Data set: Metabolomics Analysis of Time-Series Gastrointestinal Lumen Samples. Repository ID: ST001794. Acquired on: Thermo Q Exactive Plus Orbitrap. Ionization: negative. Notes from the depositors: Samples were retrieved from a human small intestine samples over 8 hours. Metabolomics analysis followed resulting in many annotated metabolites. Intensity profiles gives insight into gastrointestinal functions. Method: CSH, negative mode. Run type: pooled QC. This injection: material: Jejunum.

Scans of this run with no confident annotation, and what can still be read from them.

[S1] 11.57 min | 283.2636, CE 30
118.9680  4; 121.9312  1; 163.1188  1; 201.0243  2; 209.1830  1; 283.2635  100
The ion is C18H35O2-.

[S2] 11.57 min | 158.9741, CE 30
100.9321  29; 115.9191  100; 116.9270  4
Likely inorganic or metal-containing ion. Confidence 0.80.

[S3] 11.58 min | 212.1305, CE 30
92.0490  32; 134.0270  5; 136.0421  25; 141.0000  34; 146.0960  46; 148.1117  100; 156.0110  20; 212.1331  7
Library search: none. Formula: undetermined. The spectrum may be mixed.

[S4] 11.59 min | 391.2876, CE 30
86.9455  11; 136.8448  9; 155.0778  9; 197.8745  16; 197.8931  39; 331.2667  100 = C19H39O2S- (loss of C2H4O2)
Tentative composition C21H43O4S-. This scan alone may not settle the call. Confidence 0.70.

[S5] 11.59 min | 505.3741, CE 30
176.9864  24; 200.1557  9; 237.1961  5; 258.9933  6; 319.9372  4; 331.2662  20; 340.9930  6; 445.3524  100 = C25H49O6- (loss of C2H4O2); 475.9394  4
Tentative composition C27H53O8-. This scan alone may not settle the call. Confidence 0.88.

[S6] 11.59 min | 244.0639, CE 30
101.9535  2; 166.0312  11; 184.0422  100 = C8H10NO2S- (loss of C2H4O2); 201.8440  3; 202.9366  3; 215.1949  2
Tentative composition C10H14NO4S-. Confidence 0.73.

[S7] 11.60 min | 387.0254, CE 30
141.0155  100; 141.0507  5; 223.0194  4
Probably not a sample metabolite as such: salt cluster ion, C10H15O10Na4-. Confidence 0.79.

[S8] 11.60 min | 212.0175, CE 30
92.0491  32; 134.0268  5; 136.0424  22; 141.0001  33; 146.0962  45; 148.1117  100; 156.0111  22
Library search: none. Formula: undetermined. The spectrum may be mixed.

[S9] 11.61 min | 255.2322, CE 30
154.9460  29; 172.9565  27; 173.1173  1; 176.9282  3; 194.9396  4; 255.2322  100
Tentative composition C16H31O2-.

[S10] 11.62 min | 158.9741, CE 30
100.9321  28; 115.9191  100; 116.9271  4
Likely inorganic or metal-containing ion. Confidence 0.80.

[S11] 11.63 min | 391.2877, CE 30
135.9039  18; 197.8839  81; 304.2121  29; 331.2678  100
Tentative composition C21H43O4S-. This scan alone may not settle the call.

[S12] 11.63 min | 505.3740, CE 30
121.9628  5; 176.9872  30; 252.2525  6; 258.9897  9; 331.2661  23; 445.3513  100 = C25H49O6- (loss of C2H4O2)
Tentative composition C27H53O8-. This scan alone may not settle the call. Confidence 0.83.

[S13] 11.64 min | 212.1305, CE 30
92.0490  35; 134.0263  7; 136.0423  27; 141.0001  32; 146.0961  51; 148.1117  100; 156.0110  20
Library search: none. Formula: undetermined. The spectrum may be mixed.

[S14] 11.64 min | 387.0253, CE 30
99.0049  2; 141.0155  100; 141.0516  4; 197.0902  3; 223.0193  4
Probably not a sample metabolite as such: salt cluster ion, C10H15O10Na4-. Confidence 0.79.

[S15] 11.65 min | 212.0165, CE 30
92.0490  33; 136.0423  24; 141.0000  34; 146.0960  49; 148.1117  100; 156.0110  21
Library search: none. Formula: undetermined. The spectrum may be mixed.

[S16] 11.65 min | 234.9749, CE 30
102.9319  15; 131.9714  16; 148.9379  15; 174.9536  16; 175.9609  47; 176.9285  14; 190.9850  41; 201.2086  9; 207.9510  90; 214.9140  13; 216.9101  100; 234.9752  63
Likely inorganic or metal-containing ion. Confidence 0.80.

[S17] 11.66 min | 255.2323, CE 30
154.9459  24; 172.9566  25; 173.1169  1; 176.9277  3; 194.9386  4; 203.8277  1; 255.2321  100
Tentative composition C16H31O2-.

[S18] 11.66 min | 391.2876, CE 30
78.9921  9; 178.1327  13; 197.2348  9; 311.8660  10; 331.2657  100 = C19H39O2S- (loss of C2H4O2)
Tentative composition C21H43O4S-. Confidence 0.72.

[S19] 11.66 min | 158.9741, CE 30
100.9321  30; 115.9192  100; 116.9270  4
Likely inorganic or metal-containing ion. Confidence 0.80.

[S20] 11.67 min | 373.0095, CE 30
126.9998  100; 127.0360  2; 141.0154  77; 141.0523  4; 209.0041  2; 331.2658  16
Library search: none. Formula candidates: C16H9ClF3O5- (score 0.19, explains 71%).

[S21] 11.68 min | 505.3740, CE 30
164.0158  4; 176.9865  29; 189.0825  4; 199.9731  4; 258.9916  5; 313.2527  4; 331.2676  23; 339.0603  4; 445.3526  100 = C25H49O6- (loss of C2H4O2)
Tentative composition C27H53O8-. This scan alone may not settle the call. Confidence 0.78.

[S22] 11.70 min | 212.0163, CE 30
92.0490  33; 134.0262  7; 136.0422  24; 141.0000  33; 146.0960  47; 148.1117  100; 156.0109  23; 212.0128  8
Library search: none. Formula: undetermined. The spectrum may be mixed.
